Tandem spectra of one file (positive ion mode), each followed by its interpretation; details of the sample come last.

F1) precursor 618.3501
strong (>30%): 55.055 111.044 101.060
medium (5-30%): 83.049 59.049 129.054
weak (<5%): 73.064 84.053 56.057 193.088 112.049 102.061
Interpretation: Low-mass fragments fit 59.049 C3H7O+, 55.055 C4H7+. Elutes at 142 s.

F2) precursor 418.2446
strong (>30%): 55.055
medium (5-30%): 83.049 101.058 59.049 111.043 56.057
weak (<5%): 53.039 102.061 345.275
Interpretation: Best ion formula, uncertain: C20H36NO8+. The call may need more than this one scan. Elutes at 127 s.
Peak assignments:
53.039 = C4H5+
55.055 = C4H7+
59.049 = C3H7O+
83.049 = C5H7O+
101.058 = C5H9O2+
111.043 = C6H7O2+

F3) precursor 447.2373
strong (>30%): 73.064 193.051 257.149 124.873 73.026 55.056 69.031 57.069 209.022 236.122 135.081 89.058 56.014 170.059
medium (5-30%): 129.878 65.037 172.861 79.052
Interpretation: Low-mass fragments fit 89.058 C4H9O2+, 57.069 C4H9+, 56.014 C2H2NO+. Possible markers: 89.058 (polyethylene glycol unit). Elutes at 97 s.

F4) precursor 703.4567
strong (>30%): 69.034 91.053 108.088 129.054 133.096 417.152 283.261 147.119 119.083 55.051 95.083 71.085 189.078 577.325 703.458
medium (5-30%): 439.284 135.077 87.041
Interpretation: Low-mass fragments fit 133.096 C5H13N2O2+, 71.085 C5H11+. Elutes at 196 s.

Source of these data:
Organism: Antarctic bacteria
MS platform: Agilent QTOF
Preparation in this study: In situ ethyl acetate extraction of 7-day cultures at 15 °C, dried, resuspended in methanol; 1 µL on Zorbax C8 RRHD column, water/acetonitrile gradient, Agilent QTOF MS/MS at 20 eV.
Run details: medium: ES
Dataset: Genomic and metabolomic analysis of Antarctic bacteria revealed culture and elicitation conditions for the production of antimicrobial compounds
Keywords: Metabolome, Antarctic, Bacteria
Accession: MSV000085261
